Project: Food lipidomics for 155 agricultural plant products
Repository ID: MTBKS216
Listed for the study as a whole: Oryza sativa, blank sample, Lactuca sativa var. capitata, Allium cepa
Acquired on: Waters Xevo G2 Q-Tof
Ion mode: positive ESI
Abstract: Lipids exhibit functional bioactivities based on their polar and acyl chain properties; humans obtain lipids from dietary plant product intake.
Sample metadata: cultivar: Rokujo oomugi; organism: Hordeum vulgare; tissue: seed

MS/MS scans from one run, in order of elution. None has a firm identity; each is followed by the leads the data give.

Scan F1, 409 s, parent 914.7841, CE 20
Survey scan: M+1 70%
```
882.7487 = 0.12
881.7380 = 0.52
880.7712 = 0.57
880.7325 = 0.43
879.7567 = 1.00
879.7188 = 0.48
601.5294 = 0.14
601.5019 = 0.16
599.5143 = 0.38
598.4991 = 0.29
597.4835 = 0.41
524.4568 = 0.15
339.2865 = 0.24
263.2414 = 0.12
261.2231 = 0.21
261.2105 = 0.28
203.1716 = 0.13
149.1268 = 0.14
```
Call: Tentative composition C57H104NO7+.

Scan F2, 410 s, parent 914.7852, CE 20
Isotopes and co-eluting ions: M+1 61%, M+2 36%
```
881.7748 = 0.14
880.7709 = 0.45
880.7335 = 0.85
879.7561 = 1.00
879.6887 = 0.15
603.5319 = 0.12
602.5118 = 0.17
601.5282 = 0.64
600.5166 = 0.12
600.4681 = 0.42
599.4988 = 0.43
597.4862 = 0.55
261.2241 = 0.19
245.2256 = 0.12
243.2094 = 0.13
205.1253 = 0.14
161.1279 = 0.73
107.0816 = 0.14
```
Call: Ion formula C57H104NO7+; adduct and structure open. A better scan would help confirm this.

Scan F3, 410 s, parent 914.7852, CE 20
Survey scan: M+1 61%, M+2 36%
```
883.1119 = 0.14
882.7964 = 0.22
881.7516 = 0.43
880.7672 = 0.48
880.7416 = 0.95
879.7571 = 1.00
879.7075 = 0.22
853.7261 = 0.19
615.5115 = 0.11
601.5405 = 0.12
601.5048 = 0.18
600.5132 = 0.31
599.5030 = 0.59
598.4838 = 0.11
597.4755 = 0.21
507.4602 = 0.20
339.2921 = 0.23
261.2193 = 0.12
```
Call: Tentative composition C57H104NO7+.

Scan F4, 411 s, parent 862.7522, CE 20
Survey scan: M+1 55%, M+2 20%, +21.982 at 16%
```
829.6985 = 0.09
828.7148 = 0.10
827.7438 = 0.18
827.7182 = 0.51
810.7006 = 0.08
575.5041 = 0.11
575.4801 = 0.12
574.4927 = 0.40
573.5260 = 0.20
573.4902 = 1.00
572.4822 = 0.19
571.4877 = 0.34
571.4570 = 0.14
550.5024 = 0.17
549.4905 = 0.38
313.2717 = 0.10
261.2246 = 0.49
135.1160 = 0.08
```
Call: Losses from the precursor: H2O + NH3 to 827.7182. Tentative composition C53H100NO7+. The call may need more than this one scan.

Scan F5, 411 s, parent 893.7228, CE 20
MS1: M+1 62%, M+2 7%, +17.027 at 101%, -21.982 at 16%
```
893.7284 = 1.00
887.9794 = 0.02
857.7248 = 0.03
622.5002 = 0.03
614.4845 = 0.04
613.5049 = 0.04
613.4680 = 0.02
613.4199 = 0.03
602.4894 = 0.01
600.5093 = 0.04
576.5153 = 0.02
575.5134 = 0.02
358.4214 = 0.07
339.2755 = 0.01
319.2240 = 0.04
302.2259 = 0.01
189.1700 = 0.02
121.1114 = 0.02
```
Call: Ion formula C57H97O7+; adduct and structure open. Another ion of the same compound would help confirm this.

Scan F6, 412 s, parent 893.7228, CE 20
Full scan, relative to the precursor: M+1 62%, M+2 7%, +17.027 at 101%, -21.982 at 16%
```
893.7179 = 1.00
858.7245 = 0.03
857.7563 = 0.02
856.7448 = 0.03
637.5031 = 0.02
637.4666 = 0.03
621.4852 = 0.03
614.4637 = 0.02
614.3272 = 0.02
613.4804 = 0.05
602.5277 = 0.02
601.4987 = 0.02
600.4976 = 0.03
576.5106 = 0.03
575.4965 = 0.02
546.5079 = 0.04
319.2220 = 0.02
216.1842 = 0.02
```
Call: Ion formula C57H97O7+; adduct and structure open. Another ion of the same compound would help confirm this.

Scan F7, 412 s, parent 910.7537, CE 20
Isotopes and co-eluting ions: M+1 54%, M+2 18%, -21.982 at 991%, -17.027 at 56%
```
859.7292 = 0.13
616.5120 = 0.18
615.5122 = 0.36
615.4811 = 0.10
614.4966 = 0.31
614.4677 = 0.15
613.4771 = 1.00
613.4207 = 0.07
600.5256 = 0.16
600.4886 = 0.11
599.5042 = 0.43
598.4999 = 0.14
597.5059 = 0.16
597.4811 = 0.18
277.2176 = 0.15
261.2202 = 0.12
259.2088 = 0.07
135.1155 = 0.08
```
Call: Ion formula C57H100NO7+; adduct and structure open. A better scan would help confirm this.

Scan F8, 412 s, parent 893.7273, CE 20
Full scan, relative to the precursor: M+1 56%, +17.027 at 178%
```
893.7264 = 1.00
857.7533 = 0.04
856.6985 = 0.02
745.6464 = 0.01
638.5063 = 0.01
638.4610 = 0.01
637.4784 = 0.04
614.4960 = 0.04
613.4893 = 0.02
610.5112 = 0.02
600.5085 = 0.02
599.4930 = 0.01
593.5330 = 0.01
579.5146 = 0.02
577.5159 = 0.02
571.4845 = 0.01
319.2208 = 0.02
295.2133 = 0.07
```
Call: Tentative composition C57H97O7+.

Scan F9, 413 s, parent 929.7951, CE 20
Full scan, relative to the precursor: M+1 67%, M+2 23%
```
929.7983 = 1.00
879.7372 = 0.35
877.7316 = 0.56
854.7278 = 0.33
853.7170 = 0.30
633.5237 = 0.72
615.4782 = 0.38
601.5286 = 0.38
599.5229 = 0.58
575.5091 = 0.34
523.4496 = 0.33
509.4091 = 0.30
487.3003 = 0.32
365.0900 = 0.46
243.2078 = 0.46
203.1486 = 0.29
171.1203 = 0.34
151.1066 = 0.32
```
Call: Tentative composition C62H105O5+.

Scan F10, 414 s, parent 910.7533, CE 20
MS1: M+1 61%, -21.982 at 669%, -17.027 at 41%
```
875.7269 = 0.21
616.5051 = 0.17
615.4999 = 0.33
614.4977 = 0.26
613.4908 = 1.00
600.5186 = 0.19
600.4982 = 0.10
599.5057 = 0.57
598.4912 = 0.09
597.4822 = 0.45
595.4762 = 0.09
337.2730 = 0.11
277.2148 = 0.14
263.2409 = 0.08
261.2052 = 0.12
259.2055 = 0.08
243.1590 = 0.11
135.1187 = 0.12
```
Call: Tentative composition C55H101NNaO7+. Another ion of the same compound would help confirm this.

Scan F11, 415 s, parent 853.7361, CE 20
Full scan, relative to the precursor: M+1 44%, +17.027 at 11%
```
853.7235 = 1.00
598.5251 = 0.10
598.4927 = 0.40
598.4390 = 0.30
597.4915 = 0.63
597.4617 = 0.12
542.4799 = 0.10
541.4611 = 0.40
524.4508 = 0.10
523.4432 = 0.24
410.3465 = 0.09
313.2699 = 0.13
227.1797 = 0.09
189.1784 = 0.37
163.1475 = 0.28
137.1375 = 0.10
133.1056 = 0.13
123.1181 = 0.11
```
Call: Low-mass fragments fit 123.1181 C9H15+. No formula scored well. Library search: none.

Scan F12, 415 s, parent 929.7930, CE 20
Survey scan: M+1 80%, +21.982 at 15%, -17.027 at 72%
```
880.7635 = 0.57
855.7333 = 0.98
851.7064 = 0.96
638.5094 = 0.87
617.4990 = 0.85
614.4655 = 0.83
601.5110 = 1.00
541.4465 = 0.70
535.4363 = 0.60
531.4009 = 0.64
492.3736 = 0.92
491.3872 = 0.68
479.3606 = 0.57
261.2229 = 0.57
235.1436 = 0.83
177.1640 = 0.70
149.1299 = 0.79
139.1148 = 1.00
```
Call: Tentative composition C57H105N2O7+. Another ion of the same compound would help confirm this.

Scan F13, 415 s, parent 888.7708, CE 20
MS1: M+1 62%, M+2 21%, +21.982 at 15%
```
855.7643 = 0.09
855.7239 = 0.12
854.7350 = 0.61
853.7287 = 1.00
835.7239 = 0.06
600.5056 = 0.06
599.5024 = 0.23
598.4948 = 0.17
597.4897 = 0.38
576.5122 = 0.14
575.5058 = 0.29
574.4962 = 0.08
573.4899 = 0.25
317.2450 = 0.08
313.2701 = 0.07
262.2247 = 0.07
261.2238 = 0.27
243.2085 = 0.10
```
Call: Ion C55H102NO7+, likely [M+NH4]+ of C55H98O7; structure open.

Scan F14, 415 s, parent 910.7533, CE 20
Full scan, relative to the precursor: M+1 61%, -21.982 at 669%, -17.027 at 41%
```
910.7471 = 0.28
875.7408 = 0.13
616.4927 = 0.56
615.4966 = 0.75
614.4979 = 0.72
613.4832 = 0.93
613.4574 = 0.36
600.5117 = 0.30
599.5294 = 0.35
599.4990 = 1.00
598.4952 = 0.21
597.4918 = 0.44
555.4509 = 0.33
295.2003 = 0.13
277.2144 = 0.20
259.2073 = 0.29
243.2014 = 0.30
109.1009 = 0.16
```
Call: Tentative composition C57H100NO7+.

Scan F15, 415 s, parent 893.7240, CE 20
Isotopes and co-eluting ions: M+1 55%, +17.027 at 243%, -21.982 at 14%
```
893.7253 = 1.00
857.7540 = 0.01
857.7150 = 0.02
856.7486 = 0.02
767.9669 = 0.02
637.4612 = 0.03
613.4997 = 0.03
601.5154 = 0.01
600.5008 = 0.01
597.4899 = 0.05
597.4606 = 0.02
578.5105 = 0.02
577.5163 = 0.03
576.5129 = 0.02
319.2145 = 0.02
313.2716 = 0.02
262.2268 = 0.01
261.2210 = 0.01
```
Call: Tentative composition C57H97O7+. Another ion of the same compound would help confirm this.

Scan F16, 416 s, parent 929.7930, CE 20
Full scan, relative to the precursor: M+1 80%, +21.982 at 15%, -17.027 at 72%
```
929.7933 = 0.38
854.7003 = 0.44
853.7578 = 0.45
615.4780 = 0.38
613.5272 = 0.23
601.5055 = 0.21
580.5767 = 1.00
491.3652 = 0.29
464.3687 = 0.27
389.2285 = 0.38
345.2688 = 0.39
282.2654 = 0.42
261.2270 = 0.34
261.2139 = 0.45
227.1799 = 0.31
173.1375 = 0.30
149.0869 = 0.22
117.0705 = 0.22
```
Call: Tentative composition C57H105N2O7+. Another ion of the same compound would help confirm this.

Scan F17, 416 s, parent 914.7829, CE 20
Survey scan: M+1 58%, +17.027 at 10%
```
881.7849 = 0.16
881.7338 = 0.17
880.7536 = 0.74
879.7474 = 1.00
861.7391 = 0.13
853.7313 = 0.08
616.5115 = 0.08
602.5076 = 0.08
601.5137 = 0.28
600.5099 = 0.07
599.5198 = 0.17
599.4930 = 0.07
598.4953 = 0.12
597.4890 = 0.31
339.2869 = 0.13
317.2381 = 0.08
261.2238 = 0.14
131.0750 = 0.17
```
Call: Losses from the precursor: H2O + NH3 to 879.7474. Tentative composition C57H104NO7+.

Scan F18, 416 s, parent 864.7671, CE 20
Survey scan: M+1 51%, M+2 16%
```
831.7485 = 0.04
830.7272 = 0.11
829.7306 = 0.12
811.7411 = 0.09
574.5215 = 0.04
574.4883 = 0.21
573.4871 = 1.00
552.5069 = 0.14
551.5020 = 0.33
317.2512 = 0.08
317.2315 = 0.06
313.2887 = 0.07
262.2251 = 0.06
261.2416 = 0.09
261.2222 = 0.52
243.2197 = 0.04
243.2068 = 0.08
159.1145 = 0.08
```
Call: Losses from the precursor: H2O + NH3 to 829.7306. Ion formula C53H102NO7+; adduct and structure open.

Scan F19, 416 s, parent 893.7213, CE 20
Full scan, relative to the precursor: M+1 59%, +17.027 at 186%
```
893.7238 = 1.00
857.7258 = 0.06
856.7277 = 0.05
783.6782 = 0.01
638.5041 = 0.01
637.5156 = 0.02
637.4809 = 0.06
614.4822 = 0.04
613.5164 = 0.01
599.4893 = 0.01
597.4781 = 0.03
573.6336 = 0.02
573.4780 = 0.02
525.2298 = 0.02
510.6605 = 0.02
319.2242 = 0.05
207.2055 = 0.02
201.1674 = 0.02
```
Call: Ion formula C57H97O7+; adduct and structure open. Another ion of the same compound would help confirm this.

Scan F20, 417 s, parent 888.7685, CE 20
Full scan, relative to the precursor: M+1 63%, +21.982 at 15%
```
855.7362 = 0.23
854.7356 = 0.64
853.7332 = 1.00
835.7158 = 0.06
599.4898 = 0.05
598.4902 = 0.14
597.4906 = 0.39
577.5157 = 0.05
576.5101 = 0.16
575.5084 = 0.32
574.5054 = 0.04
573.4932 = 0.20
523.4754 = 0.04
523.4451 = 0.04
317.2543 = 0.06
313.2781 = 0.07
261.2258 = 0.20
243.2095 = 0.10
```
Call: Losses from the precursor: H2O + NH3 to 853.7332. Ion C55H102NO7+, likely [M+NH4]+ of C55H98O7; structure open.

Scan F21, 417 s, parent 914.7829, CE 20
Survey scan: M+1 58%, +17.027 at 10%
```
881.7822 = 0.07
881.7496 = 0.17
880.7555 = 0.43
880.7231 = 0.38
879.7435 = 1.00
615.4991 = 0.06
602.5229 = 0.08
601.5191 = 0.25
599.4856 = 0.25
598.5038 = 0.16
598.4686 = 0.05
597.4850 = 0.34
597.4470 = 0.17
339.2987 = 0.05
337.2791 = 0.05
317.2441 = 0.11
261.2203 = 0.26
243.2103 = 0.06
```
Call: Losses from the precursor: H2O + NH3 to 879.7435. Tentative composition C57H104NO7+.

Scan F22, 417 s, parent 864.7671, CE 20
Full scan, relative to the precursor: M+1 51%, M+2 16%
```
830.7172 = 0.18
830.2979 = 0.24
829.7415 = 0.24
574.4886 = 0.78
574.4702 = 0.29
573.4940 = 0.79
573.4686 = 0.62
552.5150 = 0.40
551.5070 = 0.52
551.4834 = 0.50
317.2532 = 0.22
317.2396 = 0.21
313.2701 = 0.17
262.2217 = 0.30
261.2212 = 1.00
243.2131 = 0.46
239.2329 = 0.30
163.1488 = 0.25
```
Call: Tentative composition C53H102NO7+. A better scan would help confirm this.

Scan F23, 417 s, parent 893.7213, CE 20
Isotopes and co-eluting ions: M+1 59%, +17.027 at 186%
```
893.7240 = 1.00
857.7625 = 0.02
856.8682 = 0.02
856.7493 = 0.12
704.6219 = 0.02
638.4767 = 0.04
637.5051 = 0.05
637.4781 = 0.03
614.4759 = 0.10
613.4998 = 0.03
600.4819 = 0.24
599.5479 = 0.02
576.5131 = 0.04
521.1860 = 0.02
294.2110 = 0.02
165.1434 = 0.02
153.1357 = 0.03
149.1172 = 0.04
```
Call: Ion formula C57H97O7+; adduct and structure open. Another ion of the same compound would help confirm this.

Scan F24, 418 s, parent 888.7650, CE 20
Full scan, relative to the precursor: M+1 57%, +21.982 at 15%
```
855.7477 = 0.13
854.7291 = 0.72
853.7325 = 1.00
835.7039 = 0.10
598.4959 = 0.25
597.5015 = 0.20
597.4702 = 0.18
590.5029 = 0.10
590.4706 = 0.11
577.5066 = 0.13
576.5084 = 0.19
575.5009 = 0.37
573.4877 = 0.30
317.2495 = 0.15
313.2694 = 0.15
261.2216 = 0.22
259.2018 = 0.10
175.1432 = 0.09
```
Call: Losses from the precursor: H2O + NH3 to 853.7325. Tentative composition C55H102NO7+.

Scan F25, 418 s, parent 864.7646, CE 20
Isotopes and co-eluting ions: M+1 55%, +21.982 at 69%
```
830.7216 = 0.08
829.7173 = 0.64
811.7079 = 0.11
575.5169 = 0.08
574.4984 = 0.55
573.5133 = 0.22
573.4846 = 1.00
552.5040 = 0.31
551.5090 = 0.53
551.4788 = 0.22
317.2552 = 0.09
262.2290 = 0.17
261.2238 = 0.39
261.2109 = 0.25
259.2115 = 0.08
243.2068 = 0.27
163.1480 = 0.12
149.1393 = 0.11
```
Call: Tentative composition C53H102NO7+.
